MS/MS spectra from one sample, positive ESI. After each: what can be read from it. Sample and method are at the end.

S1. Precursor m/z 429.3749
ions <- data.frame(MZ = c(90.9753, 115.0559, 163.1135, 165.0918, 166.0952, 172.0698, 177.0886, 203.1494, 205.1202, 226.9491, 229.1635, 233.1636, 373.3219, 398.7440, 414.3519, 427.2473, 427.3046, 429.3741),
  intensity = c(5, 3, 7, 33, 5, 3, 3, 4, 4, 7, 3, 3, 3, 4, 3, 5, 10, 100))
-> Composition C29H49O2+; not identified further. This scan alone may not settle the call. It comes off at 13.0 min.

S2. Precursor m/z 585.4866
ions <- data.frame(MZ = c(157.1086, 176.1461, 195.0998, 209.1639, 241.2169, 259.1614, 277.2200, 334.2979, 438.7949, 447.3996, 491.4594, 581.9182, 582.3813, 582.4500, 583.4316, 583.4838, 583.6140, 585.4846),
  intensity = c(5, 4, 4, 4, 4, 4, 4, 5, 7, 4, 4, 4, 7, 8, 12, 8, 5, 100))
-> Ion formula probably C38H65O4+. This scan alone may not settle the call. It comes off at 13.0 min.

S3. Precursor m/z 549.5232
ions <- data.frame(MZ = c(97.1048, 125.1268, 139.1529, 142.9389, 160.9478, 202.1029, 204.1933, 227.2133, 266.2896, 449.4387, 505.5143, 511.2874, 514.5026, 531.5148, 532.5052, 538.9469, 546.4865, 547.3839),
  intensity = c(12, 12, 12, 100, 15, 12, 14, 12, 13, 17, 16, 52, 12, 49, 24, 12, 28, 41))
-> Mass differences fit H2O to 531.5148. Formula: undetermined. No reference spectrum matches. It comes off at 13.0 min.

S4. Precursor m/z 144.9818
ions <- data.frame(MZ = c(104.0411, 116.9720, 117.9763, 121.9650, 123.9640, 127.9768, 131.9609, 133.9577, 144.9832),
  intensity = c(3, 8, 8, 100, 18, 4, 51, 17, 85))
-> Reads as inorganic or metal-containing ion. (p = 0.80). It comes off at 13.1 min.

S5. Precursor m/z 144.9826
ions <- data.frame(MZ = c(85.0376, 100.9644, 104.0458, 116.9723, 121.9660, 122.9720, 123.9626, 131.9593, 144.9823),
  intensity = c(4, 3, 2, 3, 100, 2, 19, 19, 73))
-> Ion formula probably C2H7ClO3P+. This scan alone may not settle the call. Some main peaks are unassigned, so the spectrum may be mixed. It comes off at 13.1 min.

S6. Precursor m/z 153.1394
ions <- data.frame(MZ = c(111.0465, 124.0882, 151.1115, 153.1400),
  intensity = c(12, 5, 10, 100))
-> Ion formula probably C9H17N2+. This scan alone may not settle the call. It comes off at 13.2 min.

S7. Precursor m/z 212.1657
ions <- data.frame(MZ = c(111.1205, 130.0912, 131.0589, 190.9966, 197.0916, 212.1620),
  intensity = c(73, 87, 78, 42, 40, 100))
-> Ion formula probably C12H22NO2+. This scan alone may not settle the call. Some main peaks are unassigned, so the spectrum may be mixed. It comes off at 13.2 min.

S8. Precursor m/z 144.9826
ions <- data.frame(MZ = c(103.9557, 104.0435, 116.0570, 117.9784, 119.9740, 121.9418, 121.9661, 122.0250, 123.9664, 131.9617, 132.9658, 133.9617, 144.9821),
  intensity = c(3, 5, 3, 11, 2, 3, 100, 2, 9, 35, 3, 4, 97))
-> Reads as inorganic or metal-containing ion. (p = 0.80). It comes off at 13.2 min.

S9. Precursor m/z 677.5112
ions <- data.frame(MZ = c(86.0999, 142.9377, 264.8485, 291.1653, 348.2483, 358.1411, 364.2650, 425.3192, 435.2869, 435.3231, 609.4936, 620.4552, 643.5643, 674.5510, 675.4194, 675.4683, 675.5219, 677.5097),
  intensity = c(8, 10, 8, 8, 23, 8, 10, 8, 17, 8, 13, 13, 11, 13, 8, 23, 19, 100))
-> Ion formula probably C37H70N2NaO7+. Another ion of the same compound would help confirm this. It comes off at 13.2 min.

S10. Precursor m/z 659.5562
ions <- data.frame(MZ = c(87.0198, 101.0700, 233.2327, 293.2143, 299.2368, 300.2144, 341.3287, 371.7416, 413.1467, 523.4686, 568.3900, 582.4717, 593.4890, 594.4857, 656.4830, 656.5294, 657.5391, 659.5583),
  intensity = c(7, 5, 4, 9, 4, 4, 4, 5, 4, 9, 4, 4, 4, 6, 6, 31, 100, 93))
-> Ion formula probably C42H75O5+. This scan alone may not settle the call. It comes off at 13.2 min.

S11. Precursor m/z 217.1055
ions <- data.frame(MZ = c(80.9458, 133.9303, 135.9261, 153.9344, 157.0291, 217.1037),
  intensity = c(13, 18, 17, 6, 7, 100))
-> Reads as inorganic or metal-containing ion. This scan alone may not settle the call. (p = 0.78). It comes off at 13.3 min.

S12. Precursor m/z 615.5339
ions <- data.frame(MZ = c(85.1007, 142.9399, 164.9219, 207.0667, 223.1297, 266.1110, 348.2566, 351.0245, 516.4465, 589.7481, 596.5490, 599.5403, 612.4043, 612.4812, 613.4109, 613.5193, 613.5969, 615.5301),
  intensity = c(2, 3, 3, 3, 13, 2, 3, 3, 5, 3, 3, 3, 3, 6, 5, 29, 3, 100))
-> Ion formula probably C40H71O4+. This scan alone may not settle the call. It comes off at 13.3 min.

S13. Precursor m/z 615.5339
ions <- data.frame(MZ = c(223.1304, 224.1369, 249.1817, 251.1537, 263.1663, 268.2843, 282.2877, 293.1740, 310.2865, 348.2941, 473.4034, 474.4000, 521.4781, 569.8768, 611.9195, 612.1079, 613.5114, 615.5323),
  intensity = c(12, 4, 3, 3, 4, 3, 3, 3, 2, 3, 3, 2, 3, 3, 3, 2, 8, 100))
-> Ion formula probably C40H71O4+. This scan alone may not settle the call. It comes off at 13.3 min.

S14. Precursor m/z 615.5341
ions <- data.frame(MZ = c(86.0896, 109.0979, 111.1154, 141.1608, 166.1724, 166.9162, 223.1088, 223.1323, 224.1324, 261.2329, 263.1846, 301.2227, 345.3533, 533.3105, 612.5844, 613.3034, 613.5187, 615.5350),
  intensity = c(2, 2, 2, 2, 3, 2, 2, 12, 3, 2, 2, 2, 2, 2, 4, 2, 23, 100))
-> Ion formula probably C40H71O4+. This scan alone may not settle the call. It comes off at 13.4 min.

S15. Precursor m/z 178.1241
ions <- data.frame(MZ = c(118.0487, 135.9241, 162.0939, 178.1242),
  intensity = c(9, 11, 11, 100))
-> Ion formula probably C11H16NO+. This scan alone may not settle the call. It comes off at 13.4 min.

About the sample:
Organism: Mus musculus
Acquired on: maXis
Preparation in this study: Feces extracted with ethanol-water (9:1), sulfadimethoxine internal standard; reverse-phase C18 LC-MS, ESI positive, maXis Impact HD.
Sample metadata: genotype: Iga knockout; treatment: high-fat diet; strain: C57Bl/6; time: 11 months; method: reverse phase C18, ESI positive, maXis Impact HD; health: obese no IgA; extract: ethanol-water (9:1); material: feces; antibiotics: none
Dataset: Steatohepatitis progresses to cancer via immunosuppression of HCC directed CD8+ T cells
